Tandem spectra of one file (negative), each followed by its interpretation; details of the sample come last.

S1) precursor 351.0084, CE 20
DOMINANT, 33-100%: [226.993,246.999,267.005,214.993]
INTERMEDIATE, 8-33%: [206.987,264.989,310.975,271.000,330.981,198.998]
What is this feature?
Unknown. The spectrum may be mixed. Eluted at 798 s.

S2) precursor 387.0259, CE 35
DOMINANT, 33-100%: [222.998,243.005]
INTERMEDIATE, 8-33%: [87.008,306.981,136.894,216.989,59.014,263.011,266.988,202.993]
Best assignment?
Unknown. The spectrum may be mixed. Eluted at 800 s.

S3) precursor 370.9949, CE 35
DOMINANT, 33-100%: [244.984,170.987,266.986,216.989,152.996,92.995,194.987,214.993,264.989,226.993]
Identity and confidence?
Unknown. The spectrum may be mixed. Eluted at 800 s.

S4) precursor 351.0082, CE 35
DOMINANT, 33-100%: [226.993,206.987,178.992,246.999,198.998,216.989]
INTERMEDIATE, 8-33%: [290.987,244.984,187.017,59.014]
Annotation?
Losses from the precursor: C2H4O2 to 290.987. The spectrum may be mixed. Eluted at 803 s.

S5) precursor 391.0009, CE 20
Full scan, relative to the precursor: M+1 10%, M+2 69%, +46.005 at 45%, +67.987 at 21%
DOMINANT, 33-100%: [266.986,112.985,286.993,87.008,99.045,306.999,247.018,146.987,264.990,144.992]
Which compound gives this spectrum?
No confident match or formula. Eluted at 806 s.

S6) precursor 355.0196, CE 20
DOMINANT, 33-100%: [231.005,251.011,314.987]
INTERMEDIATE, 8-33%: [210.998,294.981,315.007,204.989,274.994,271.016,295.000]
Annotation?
No confident match or formula. The spectrum may be mixed. Eluted at 809 s.

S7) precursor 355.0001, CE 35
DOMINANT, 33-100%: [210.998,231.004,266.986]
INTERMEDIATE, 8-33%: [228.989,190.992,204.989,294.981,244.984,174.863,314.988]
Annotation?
No confident match or formula. The spectrum may be mixed. Eluted at 813 s.

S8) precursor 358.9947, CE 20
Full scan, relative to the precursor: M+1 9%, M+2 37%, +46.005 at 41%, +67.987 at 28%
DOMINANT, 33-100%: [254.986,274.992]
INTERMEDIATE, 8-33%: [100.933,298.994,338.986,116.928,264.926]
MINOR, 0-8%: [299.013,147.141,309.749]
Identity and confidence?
Reads as inorganic or metal-containing ion. (p = 0.80). Eluted at 850 s.

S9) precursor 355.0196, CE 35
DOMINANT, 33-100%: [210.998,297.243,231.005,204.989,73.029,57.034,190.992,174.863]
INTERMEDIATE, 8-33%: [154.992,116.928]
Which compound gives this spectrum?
No confident match or formula. The spectrum may be mixed. Eluted at 858 s.

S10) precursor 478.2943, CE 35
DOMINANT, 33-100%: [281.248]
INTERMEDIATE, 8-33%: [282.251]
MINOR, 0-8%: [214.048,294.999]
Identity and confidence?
Tentatively the lipid LPE 18:1 (C23H46NO7P, [M-H]-). (p = 0.55) The spectrum may be mixed. Eluted at 879 s.
Annotated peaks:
  281.248 = C18H33O2-

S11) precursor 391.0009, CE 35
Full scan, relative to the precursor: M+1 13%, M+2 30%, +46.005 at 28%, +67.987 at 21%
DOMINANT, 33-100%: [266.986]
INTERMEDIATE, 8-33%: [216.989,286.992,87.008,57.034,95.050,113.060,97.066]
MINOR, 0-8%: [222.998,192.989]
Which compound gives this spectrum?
No annotation. Eluted at 914 s.

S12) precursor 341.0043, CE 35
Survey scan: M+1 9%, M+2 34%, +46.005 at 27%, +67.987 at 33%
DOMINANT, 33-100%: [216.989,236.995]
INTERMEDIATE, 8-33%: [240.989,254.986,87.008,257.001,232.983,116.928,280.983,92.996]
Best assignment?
Unknown. Eluted at 916 s.

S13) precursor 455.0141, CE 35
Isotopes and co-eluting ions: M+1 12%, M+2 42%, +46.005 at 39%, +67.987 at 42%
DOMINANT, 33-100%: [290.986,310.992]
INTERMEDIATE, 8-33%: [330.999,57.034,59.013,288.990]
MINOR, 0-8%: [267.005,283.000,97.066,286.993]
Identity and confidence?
No annotation. Eluted at 925 s.

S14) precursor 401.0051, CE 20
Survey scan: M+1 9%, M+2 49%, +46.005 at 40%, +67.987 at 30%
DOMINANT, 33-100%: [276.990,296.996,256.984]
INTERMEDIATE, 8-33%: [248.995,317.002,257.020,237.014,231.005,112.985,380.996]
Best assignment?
Unknown. Eluted at 937 s.

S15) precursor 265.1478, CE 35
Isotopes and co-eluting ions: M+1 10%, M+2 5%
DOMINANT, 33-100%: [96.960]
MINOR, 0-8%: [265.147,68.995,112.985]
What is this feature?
Candidate ion formulas, none certain: C12H25O4S- (score 0.66, explains 48%). Top candidate: [M-H]- of C12H26O4S. Eluted at 955 s.

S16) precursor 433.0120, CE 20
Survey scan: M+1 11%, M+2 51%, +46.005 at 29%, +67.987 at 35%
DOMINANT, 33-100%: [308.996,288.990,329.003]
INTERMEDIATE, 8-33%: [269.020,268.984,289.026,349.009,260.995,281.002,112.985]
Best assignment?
No confident match or formula. Eluted at 957 s.

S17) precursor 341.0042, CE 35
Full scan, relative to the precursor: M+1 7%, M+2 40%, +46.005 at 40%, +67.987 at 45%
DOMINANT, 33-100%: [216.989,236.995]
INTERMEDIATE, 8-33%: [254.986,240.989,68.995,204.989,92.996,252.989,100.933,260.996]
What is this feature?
No confident match or formula. Eluted at 959 s.

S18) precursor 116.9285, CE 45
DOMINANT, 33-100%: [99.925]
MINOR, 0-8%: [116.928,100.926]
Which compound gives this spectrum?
Reads as inorganic or metal-containing ion. A better scan would help confirm this. (p = 0.78). Eluted at 963 s.

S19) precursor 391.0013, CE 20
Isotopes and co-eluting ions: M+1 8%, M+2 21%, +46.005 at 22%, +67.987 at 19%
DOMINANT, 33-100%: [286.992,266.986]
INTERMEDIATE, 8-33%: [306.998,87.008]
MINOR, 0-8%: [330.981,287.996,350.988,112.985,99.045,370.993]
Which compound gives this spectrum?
Not annotated. Eluted at 968 s.

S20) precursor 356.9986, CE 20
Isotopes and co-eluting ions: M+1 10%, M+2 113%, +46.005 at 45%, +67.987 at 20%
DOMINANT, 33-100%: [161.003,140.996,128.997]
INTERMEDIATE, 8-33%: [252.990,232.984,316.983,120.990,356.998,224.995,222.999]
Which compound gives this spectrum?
No confident match or formula. Eluted at 986 s.

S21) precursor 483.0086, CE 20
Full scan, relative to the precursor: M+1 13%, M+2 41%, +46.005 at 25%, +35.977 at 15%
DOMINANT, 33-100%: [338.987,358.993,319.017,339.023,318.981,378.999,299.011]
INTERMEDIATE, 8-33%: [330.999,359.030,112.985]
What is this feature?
Unknown. Eluted at 1005 s.

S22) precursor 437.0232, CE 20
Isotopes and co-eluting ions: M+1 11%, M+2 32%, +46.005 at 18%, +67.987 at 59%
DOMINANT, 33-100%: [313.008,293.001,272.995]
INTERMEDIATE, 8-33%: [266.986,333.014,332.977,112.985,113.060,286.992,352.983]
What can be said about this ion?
Unassigned. Eluted at 1006 s.

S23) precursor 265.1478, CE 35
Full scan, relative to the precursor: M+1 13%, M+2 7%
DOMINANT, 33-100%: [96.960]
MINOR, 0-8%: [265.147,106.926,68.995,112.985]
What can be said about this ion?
Ion C12H25O4S-, likely [M-H]- of C12H26O4S; structure open. Class: Organic sulfuric acids and derivatives. A better scan would help confirm this. (p = 0.76). Eluted at 1018 s.
Chance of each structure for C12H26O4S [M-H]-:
  Dodecyl sulfate, CCCCCCCCCCCCOS(=O)(=O)O 0.29
  2-methylundecyl hydrogen sulfate, CCCCCCCCCC(C)COS(=O)(=O)O 0.04
  10-methylundecyl hydrogen sulfate, CC(C)CCCCCCCCCOS(=O)(=O)O 0.03
  4-methylundecyl hydrogen sulfate, CCCCCCCC(C)CCCOS(=O)(=O)O 0.03
  not listed 0.61
Annotated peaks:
  265.147 = C12H25O4S- precursor
  96.960 = HO4S-

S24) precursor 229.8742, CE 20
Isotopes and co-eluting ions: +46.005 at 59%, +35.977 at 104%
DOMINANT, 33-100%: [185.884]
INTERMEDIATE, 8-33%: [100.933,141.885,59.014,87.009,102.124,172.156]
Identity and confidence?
Losses from the precursor: CO2 to 185.884. Eluted at 1062 s.

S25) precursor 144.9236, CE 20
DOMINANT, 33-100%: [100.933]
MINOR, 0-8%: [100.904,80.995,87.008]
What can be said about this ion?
Reads as inorganic or metal-containing ion. (p = 0.80) The spectrum may be mixed. Eluted at 1078 s.

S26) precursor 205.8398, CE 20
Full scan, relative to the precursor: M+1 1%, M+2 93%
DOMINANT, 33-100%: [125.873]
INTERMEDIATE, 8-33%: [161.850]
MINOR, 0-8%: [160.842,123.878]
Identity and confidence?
Reads as inorganic or metal-containing ion. (p = 0.80). Eluted at 1080 s.

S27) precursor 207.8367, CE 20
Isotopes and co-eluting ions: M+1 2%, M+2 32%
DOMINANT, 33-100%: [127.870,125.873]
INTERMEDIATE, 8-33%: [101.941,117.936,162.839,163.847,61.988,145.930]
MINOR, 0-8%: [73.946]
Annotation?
Reads as inorganic or metal-containing ion. (p = 0.80). Eluted at 1080 s.

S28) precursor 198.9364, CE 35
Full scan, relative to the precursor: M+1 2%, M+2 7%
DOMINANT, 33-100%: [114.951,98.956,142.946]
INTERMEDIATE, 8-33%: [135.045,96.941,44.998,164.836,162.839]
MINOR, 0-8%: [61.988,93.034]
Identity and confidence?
Reads as inorganic or metal-containing ion. (p = 0.80). Eluted at 1085 s.

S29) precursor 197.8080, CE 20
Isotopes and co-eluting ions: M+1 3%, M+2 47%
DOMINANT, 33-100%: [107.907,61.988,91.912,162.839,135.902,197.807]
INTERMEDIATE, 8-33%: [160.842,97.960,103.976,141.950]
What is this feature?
Reads as inorganic or metal-containing ion. (p = 0.80). Eluted at 1089 s.

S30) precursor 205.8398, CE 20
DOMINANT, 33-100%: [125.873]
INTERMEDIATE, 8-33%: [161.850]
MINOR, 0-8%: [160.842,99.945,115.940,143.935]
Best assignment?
Reads as inorganic or metal-containing ion. (p = 0.80). Eluted at 1152 s.

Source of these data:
Organism or sample type: Homo sapiens
Acquired on: Thermo Orbitrap Fusion Lumos Tribrid
Preparation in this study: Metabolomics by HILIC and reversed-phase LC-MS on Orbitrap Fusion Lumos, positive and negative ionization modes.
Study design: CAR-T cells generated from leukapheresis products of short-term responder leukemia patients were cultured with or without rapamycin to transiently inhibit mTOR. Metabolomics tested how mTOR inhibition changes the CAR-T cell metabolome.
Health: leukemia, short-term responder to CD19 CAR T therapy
Treatment: rapamycin (mTOR inhibitor)
Material: CAR-T cells
Method: reversed-phase negative mode
Project: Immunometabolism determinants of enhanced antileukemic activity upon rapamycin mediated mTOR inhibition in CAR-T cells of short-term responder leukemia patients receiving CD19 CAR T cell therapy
